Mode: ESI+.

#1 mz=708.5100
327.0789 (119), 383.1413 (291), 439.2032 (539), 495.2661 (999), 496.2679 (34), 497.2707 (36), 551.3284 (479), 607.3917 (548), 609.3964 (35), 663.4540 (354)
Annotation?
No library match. Tentative formulas, best first: C46H66N3O3+, score 0.11. Neutral losses: C2H7N to 663.4540. Eluted at 7.6 min.

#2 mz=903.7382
81.0699 (57, C6H9+), 95.0857 (121, C7H11+), 143.8707 (32), 157.0619 (32, C9H10NaO+), 238.1029 (35), 390.7133 (37), 461.7261 (36), 623.4980 (128, C39H68NaO4+), 671.5405 (44, C44H72NaO3+), 903.7403 (999, precursor)
Identity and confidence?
C57H100NaO6+; most likely C57H100O6 as [M+Na]+. No structure assigned. Class: Glycerolipids. This scan alone may not settle the call. Eluted at 7.6 min.

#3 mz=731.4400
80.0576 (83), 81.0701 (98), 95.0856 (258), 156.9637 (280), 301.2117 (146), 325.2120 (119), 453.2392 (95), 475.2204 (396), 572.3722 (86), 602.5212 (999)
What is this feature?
Tentative composition C43H65NaO6P+. This ion alone may not settle the call. Eluted at 7.6 min.

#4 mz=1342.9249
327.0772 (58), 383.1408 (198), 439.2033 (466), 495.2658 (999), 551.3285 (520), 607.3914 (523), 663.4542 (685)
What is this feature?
Tentative composition C84H130NO8P2+. This ion alone may not settle the call. Some main peaks are unassigned, so the spectrum may be mixed. Eluted at 7.6 min.

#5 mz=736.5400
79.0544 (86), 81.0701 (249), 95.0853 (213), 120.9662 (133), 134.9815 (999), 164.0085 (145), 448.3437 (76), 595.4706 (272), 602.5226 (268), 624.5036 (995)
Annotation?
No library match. No confident formula. Fragments with one fitting formula: 95.0853 C7H11+, 81.0701 C6H9+, 79.0544 C6H7+. Eluted at 7.7 min.

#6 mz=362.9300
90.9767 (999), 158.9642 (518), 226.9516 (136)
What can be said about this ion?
Likely salt cluster ion: C2H9O10SNa6+. Eluted at 7.7 min.

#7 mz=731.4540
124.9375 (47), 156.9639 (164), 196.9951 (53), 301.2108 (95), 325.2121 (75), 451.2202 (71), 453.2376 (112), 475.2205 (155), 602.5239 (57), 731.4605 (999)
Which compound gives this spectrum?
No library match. No confident formula. Eluted at 7.7 min.

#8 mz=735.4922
81.0699 (117, C6H9+), 83.0856 (70, C6H11+), 95.0854 (133, C7H11+), 109.1014 (64, C8H13+), 134.9818 (909, CH5NaO4P+), 158.9642 (62), 226.9511 (70), 601.5198 (192), 623.5010 (999), 735.4937 (322, precursor)
What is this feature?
Tentative composition C40H73NaO8P+. This ion alone may not settle the call. Eluted at 7.7 min.

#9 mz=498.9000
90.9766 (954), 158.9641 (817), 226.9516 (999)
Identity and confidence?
Likely salt cluster ion: C7H3O10F6Na6+. Eluted at 7.7 min.

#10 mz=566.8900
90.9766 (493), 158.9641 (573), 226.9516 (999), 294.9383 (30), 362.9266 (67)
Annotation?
Reads as inorganic or metal-containing ion. Eluted at 7.7 min.

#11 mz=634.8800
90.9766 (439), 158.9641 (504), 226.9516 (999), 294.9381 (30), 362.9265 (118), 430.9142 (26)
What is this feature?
Reads as inorganic or metal-containing ion. Eluted at 7.7 min.

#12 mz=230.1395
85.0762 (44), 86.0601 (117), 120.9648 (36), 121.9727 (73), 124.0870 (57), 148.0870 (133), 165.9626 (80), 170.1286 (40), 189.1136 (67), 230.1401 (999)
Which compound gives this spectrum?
Tentative composition C12H16N5+. Eluted at 7.7 min.

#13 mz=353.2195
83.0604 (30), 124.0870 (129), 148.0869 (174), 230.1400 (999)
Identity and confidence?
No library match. No confident formula. Fragments with one fitting formula: 148.0869 C8H10N3+, 124.0870 C6H10N3+. Eluted at 7.7 min.

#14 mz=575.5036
79.0543 (77, C6H7+), 81.0700 (583, C6H9+), 83.0856 (212, C6H11+), 85.1012 (203, C6H13+), 95.0856 (570, C7H11+), 107.0852 (81, C8H11+), 109.1012 (249, C8H13+), 123.1168 (194, C9H15+), 263.2361 (67, C18H31O+), 575.5043 (999, precursor)
Annotation?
The ion is C37H67O4+. Class: Glycerolipids. This scan alone may not settle the call. Eluted at 7.7 min.

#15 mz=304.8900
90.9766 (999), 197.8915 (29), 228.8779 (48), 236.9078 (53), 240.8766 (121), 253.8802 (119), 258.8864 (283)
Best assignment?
Reads as inorganic or metal-containing ion. Eluted at 7.8 min.

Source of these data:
Acquired on: Q-Exactive
Study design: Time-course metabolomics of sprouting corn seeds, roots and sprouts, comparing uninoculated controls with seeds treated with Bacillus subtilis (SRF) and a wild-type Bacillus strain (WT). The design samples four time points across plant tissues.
This injection: run type: blank
Data set: Corn Time Laps II
Tags: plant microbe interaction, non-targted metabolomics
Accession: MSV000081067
